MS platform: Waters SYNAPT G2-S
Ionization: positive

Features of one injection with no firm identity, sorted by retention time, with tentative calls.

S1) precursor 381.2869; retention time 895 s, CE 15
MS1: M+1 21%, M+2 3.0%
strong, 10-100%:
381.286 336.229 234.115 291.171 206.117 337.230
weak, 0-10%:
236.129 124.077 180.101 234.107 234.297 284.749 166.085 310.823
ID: Neutral losses: C2H7N to 336.229. Formula: undetermined. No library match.

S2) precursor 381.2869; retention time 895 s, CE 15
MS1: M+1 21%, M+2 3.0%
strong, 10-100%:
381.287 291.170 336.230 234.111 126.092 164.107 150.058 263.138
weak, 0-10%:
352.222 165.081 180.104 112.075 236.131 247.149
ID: Neutral losses: C2H7N to 336.230. Formula: undetermined. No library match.

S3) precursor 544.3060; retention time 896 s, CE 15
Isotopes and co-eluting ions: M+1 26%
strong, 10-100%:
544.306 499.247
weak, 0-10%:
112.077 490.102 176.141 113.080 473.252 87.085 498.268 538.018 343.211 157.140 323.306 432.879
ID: Neutral losses: C2H7N to 499.247. Formula: undetermined. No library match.

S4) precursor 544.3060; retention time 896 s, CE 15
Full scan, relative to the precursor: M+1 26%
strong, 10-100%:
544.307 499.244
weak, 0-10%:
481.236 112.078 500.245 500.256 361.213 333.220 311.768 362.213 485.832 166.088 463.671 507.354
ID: Neutral losses: C2H7N to 499.244. Formula: undetermined. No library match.

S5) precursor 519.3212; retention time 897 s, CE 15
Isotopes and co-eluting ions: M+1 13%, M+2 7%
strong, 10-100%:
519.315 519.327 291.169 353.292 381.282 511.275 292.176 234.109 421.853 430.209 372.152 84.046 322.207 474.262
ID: Neutral losses: C2H7N to 474.262. Formula: undetermined. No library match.

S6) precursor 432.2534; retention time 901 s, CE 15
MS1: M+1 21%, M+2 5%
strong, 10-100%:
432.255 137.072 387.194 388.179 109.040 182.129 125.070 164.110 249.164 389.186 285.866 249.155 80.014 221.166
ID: Neutral losses: C2H7N to 387.194. Formula: undetermined. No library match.

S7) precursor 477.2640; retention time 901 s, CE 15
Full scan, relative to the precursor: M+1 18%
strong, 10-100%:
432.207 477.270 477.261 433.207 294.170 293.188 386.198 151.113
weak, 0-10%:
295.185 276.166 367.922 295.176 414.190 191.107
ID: Neutral losses: C2H7N to 432.207, C3H9NO2 to 386.198. Formula: undetermined. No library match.

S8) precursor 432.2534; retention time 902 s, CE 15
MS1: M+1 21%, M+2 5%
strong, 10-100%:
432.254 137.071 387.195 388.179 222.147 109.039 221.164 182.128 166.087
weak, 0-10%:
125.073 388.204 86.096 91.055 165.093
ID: Neutral losses: C2H7N to 387.195. Formula: undetermined. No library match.

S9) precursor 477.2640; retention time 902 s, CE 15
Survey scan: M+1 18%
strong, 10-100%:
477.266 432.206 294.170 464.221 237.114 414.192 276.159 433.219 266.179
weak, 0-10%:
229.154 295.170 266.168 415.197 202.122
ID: Neutral losses: C2H7N to 432.206. Formula: undetermined. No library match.

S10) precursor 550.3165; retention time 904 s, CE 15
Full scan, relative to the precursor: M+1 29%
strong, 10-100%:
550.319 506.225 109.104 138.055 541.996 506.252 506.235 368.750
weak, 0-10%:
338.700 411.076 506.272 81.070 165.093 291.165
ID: Formula: undetermined. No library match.

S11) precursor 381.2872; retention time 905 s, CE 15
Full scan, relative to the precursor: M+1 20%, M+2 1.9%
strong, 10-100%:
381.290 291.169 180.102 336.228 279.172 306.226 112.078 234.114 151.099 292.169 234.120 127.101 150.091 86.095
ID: Neutral losses: C2H7N to 336.228. Formula: undetermined. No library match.

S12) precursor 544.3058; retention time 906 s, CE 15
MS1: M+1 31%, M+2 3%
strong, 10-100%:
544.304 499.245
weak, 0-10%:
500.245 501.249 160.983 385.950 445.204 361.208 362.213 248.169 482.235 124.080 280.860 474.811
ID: Neutral losses: C2H7N to 499.245. Formula: undetermined. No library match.

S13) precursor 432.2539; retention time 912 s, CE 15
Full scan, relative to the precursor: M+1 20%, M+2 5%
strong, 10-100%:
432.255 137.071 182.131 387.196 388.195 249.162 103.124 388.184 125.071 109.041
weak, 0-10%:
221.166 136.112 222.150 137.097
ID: Neutral losses: C2H7N to 387.196. Formula: undetermined. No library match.

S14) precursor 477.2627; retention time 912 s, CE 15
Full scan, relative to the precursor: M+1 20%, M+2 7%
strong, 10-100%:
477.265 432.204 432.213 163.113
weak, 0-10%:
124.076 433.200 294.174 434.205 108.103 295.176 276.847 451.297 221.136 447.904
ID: Neutral losses: C2H7N to 432.204. Formula: undetermined. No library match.

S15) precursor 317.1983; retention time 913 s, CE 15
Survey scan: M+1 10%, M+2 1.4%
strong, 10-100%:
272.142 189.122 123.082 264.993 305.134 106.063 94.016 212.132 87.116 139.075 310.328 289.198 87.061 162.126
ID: Neutral losses: C2H7N to 272.142. Formula: undetermined. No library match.
